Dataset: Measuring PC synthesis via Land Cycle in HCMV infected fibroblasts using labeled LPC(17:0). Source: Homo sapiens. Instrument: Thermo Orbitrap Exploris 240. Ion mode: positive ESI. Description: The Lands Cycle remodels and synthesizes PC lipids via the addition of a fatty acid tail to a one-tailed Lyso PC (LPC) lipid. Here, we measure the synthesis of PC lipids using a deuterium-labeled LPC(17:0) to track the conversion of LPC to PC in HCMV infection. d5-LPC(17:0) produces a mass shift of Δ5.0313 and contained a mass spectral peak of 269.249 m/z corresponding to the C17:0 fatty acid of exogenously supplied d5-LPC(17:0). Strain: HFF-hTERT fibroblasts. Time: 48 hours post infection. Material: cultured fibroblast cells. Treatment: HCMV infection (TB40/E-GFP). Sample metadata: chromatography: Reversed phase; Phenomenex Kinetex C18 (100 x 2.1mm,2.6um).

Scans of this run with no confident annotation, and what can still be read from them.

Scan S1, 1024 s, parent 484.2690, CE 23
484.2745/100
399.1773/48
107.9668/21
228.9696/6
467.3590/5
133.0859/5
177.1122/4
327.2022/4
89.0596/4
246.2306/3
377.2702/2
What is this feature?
No formula scored well. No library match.

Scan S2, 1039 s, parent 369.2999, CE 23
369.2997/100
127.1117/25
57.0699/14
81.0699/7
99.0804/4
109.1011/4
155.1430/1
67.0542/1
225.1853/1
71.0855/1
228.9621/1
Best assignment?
Ion formula probably C22H41O4+.
Peak assignments: 369.2997: C22H41O4+ precursor; 225.1853: C14H25O2+; 155.1430: C10H19O+; 127.1117: C8H15O+; 109.1011: C8H13+; 99.0804: C6H11O+; 81.0699: C6H9+; 71.0855: C5H11+; 67.0542: C5H7+; 57.0699: C4H9+

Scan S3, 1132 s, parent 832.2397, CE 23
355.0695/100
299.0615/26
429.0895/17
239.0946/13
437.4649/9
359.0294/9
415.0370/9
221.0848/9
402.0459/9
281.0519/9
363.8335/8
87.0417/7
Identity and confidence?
Reads as siloxane background ion.

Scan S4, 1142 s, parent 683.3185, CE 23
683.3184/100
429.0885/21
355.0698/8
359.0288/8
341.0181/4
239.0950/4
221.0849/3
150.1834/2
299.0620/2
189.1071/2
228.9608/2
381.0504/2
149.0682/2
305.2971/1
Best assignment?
Reads as siloxane background ion.

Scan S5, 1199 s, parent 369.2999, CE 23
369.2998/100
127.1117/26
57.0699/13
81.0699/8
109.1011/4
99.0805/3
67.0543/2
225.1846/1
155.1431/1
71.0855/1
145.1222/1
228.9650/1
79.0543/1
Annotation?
Ion formula probably C22H41O4+.
Peak assignments: 369.2998: C22H41O4+ precursor; 225.1846: C14H25O2+; 155.1431: C10H19O+; 127.1117: C8H15O+; 109.1011: C8H13+; 99.0805: C6H11O+; 81.0699: C6H9+; 71.0855: C5H11+; 67.0543: C5H7+; 57.0699: C4H9+

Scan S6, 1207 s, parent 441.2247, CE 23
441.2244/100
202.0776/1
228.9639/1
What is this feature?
Ion formula probably C24H34NaO6+. This ion alone may not settle the call.
Peak assignments: 441.2244: C24H34NaO6+ precursor; 202.0776: C16H10+•

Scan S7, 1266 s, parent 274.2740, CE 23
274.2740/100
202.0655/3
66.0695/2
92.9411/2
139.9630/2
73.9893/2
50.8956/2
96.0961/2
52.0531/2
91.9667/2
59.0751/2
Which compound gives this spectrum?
Ion formula probably C16H36NO2+.

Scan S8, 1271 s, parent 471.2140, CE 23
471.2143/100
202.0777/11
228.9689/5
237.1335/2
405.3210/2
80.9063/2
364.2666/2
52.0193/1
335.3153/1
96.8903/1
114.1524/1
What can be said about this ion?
Candidate ion formulas, none certain: C23H36O8P+ 0.53. If right, neutral C23H35O8P, [M+H]+. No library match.

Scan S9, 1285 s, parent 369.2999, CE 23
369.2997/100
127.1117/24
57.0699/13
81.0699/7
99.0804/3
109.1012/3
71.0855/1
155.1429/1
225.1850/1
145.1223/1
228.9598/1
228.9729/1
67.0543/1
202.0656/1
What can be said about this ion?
Ion formula probably C22H41O4+.
Peak assignments: 369.2997: C22H41O4+ precursor; 225.1850: C14H25O2+; 155.1429: C10H19O+; 145.1223: C8H17O2+; 127.1117: C8H15O+; 109.1012: C8H13+; 99.0804: C6H11O+; 81.0699: C6H9+; 71.0855: C5H11+; 57.0699: C4H9+

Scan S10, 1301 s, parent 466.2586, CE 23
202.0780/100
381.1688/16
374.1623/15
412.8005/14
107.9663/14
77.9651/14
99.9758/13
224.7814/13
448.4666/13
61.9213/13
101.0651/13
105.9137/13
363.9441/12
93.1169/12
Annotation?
Candidate ion formulas, none certain: C20H40N3O7S+ 0.20. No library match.

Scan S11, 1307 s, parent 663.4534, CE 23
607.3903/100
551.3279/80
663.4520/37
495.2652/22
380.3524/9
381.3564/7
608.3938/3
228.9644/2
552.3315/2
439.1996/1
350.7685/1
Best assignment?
Likely Tris(2,4-di-tert-butylphenyl)phosphate, CC(C)(C)c1ccc(OP(=O)(Oc2ccc(C(C)(C)C)cc2C(C)(C)C)Oc2ccc(C(C)(C)C)cc2C(C)(C)C)c(C(C)(C)C)c1 (C42H63O4P, [M+H]+). Class: Organic phosphoric acids and derivatives.
Ranked candidates for C42H63O4P [M+H]+: Tris(2,4-di-tert-butylphenyl)phosphate, CC(C)(C)c1ccc(OP(=O)(Oc2ccc(C(C)(C)C)cc2C(C)(C)C)Oc2ccc(C(C)(C)C)cc2C(C)(C)C)c(C(C)(C)C)c1, p=0.78; not listed, p=0.22
Peak assignments: 663.4520: C42H64O4P+ precursor; 607.3903: C38H56O4P+ (C4H8 lost); 551.3279: C34H48O4P+; 495.2652: C30H40O4P+

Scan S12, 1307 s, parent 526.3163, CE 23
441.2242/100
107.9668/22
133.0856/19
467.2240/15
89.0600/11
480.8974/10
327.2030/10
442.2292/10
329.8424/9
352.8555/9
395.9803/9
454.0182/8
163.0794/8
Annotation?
No formula scored well. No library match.

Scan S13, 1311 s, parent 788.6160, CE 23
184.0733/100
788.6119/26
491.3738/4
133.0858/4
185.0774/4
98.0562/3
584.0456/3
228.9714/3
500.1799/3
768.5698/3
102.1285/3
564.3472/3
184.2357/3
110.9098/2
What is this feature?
C44H87NO8P+; most likely C44H86NO8P as [M+H]+. No structure assigned. Class: Glycerophospholipids. This scan alone may not settle the call. The spectrum may be mixed.
Peak assignments: 788.6119: C44H87NO8P+ precursor; 184.0733: C5H15NO4P+

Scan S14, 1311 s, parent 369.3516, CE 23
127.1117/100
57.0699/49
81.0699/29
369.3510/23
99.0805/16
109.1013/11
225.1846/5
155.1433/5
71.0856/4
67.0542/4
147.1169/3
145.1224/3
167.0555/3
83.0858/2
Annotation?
Ion formula probably C27H45+. May be an in-source fragment.

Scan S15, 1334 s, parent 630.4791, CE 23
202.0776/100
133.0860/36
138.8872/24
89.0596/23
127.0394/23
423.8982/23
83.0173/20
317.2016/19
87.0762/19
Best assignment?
No formula scored well. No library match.
